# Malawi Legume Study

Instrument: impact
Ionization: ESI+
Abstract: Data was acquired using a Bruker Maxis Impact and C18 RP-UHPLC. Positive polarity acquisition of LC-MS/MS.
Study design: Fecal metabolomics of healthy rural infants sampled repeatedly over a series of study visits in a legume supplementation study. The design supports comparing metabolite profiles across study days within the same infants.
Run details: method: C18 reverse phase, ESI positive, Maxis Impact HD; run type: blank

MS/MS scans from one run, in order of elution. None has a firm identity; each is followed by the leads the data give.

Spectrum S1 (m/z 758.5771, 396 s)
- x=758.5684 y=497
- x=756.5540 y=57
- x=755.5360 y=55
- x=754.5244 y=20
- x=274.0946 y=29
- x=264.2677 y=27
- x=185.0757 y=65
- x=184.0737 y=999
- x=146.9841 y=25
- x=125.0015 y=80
Tentatively the lipid PC 34:2 (C42H80NO8P, [M+H]+). Estimated probability 0.53.

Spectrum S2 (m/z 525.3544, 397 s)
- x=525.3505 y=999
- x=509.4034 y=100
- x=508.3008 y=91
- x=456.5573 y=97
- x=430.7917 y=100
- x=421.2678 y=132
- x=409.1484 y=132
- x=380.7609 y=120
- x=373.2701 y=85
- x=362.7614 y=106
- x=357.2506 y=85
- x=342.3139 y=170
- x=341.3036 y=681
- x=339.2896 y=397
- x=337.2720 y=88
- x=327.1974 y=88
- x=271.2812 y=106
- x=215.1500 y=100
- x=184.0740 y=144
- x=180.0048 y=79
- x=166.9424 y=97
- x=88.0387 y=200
Fragments with one fitting formula: 88.0387 C3H6NO2+. Ranked ion formulas (unconfirmed): C28H49N2O7+, score 0.09.

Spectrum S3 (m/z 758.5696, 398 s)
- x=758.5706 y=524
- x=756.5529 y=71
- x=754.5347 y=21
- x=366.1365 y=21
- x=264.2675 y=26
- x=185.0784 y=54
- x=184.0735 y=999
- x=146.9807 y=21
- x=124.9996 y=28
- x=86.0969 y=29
Tentatively the lipid PC 34:2 (C42H80NO8P, [M+H]+). Estimated probability 0.53.

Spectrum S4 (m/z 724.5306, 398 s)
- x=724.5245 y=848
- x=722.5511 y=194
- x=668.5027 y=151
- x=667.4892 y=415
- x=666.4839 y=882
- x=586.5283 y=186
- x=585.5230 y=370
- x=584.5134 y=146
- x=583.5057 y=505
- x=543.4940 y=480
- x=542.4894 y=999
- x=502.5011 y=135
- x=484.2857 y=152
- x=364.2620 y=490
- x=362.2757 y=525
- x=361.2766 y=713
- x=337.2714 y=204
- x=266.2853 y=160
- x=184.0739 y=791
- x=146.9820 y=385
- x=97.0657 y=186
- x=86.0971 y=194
The ion is C41H75NO7P+. Likely class: Glycerophospholipids. Estimated probability 0.94.

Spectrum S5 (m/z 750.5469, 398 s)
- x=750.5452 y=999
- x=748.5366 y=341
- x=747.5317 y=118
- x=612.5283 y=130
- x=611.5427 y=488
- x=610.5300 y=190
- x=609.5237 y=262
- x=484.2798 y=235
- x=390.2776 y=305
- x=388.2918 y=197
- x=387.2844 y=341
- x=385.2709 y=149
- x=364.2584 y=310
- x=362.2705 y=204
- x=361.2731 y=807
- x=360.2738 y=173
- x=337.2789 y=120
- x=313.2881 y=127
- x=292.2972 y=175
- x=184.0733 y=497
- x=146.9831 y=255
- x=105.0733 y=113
Mass differences fit C2H8NO4P to 609.5237. Tentative composition C43H77NO7P+. Estimated probability 0.74.

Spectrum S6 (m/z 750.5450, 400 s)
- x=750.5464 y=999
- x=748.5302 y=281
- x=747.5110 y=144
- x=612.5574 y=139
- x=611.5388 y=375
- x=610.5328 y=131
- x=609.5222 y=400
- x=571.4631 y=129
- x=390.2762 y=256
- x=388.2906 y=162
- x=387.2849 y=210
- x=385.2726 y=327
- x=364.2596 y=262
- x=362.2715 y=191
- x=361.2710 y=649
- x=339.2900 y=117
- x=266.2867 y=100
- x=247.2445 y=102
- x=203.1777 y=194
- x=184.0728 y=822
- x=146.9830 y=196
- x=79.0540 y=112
Mass differences fit C2H8NO4P to 609.5222. Tentative composition C43H77NO7P+. Estimated probability 0.88.

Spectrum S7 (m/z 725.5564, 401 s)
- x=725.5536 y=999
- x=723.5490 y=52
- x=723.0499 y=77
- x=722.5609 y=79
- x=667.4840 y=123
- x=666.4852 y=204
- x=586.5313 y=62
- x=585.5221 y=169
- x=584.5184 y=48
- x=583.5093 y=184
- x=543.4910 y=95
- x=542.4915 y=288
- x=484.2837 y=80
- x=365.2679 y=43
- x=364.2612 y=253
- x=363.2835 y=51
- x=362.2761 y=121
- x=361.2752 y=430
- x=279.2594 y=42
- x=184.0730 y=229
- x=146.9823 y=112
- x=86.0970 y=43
Mass differences fit C3H9N to 666.4852. Tentatively the lipid SM 36:4;O2 (C41H77N2O6P, [M+H]+). This scan alone may not settle the call. Estimated probability 0.51.

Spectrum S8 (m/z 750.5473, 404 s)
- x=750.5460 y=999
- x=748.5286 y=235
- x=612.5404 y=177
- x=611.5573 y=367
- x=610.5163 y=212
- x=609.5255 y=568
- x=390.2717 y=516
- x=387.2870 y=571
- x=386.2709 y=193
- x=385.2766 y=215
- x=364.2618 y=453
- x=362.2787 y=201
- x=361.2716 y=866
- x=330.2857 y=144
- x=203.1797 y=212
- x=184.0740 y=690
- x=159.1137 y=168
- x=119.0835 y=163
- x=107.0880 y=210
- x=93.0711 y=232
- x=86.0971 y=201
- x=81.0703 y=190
Mass differences fit C2H8NO4P to 609.5255. Tentative composition C43H77NO7P+. Estimated probability 0.83.

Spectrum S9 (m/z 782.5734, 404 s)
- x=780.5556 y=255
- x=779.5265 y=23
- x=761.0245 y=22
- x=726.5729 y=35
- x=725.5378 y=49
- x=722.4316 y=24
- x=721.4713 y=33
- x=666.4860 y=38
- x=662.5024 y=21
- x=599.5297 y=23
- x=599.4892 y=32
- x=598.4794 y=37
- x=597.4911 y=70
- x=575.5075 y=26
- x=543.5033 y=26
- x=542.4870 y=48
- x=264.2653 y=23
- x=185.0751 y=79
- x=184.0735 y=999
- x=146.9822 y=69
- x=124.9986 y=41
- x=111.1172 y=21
Tentative composition C42H82NNaO8P+. Another ion of the same compound would help confirm this. Estimated probability 0.89.

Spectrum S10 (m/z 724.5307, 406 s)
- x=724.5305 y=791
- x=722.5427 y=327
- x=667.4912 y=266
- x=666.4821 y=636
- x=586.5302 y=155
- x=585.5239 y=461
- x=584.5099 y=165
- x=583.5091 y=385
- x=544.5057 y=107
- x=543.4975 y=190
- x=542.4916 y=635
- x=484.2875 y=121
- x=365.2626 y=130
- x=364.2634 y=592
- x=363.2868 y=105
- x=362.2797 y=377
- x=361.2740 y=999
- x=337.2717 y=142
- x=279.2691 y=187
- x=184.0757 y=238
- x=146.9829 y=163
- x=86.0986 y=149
Mass differences fit C2H8NO4P to 583.5091. Tentative composition C41H75NO7P+. Estimated probability 0.88.

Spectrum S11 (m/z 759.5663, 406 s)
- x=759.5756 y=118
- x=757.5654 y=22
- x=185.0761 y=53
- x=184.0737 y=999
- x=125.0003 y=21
Ranked ion formulas (unconfirmed): C41H80N2O8P+, score 0.15.

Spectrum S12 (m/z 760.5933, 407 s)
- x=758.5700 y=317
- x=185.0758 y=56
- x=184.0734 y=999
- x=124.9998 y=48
Probably PC 34:1, C42H82NO8P, as [M+H]+. Estimated probability 0.89.

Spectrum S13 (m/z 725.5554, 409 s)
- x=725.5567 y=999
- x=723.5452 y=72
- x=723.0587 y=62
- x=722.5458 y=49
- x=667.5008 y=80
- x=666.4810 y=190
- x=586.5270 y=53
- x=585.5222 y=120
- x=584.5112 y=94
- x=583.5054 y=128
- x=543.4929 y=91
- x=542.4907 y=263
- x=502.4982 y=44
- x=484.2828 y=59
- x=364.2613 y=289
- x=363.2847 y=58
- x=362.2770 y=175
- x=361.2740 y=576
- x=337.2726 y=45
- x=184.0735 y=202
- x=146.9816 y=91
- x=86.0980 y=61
Mass differences fit C3H9N to 666.4810. Tentatively the lipid SM 36:4;O2 (C41H77N2O6P, [M+H]+). This scan alone may not settle the call. Estimated probability 0.69.

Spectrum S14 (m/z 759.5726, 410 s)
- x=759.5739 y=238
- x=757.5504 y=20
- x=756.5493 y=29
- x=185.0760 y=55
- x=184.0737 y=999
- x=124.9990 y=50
Probably PC 34:2, C42H80NO8P, as [M+H]+. What was isolated is the M+1 isotope of that ion. Estimated probability 0.90.

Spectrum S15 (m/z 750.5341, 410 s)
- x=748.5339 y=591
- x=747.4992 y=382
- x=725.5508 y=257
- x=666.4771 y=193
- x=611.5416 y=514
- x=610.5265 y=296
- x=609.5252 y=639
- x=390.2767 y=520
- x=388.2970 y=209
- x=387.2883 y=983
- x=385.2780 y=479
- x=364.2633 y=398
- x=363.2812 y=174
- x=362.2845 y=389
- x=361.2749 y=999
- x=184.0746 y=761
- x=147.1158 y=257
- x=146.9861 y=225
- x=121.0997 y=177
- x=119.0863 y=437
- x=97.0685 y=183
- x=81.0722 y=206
Fragments with one fitting formula: 119.0863 C9H11+.

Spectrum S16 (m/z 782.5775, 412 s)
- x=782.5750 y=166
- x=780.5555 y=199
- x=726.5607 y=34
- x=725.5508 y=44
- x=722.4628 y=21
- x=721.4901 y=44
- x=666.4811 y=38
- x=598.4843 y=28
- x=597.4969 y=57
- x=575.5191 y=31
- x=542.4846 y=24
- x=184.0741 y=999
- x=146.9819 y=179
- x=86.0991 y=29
Tentative composition C41H82N3NaO7P+. Another ion of the same compound would help confirm this. Estimated probability 0.58.

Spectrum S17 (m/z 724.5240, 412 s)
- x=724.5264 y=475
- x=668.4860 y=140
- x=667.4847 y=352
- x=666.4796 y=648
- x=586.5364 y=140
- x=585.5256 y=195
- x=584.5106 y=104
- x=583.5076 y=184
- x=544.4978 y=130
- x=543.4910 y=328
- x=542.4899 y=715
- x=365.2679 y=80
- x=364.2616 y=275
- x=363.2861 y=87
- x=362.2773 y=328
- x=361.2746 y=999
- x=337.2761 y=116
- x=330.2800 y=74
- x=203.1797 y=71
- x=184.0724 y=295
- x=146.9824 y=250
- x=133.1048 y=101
Mass differences fit C2H8NO4P to 583.5076. Main product ions: 585.5256 C39H69O3+, 361.2746 C23H37O3+, 184.0724 C5H15NO4P+. The ion is C41H75NO7P+.

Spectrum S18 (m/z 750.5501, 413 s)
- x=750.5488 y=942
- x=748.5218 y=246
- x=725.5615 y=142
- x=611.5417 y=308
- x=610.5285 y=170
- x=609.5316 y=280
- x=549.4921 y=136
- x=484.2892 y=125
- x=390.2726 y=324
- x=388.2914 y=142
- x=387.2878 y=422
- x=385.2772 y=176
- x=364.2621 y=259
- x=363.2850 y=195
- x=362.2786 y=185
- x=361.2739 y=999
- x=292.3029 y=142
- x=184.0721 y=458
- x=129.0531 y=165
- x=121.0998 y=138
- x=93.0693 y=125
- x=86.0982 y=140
Mass differences fit C2H8NO4P to 609.5316. The ion is C43H77NO7P+. This scan alone may not settle the call. Estimated probability 0.94.

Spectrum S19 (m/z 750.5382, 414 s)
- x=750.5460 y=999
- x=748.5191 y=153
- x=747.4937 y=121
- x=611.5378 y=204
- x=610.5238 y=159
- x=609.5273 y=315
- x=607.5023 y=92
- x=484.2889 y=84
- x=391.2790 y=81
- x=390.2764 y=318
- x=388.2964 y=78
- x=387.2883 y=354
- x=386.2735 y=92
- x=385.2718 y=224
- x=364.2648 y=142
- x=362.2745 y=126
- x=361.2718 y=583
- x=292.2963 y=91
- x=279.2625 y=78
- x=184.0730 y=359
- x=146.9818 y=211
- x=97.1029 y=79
Tentative composition C43H77NO7P+. Estimated probability 0.57.

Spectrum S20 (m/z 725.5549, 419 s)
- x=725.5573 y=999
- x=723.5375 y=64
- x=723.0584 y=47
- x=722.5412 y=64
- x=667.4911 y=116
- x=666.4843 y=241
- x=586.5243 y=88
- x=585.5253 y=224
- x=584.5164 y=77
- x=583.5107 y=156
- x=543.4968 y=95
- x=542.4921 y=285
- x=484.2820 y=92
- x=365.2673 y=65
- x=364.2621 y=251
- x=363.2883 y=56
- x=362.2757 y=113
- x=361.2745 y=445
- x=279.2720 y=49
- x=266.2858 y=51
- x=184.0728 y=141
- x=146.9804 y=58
Mass differences fit C3H9N to 666.4843. Fragment formulas: 666.4843 C38H69NO6P+, 542.4921 C36H64NO2+. Probably SM 36:4;O2, C41H77N2O6P, as [M+H]+. Estimated probability 0.74.

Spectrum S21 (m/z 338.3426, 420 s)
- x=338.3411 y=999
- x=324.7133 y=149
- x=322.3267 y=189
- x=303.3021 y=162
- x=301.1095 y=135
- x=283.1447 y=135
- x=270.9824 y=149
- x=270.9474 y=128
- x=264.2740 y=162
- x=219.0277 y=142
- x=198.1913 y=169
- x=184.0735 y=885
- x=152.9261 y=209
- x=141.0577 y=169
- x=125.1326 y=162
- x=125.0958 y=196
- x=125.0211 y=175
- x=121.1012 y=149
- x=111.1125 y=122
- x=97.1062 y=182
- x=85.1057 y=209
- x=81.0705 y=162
Fragments with one fitting formula: 125.1326 C9H17+, 121.1012 C9H13+, 81.0705 C6H9+.

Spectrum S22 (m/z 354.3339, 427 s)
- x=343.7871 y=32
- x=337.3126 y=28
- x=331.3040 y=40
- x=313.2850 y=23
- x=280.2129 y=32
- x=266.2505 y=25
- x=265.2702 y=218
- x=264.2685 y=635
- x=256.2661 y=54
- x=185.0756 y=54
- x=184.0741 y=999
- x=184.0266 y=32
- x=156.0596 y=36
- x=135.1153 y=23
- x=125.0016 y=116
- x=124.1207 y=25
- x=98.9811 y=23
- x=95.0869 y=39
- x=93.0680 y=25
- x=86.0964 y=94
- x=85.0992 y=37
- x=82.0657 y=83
Fragments with one fitting formula: 86.0964 C5H12N+, 82.0657 C5H8N+.
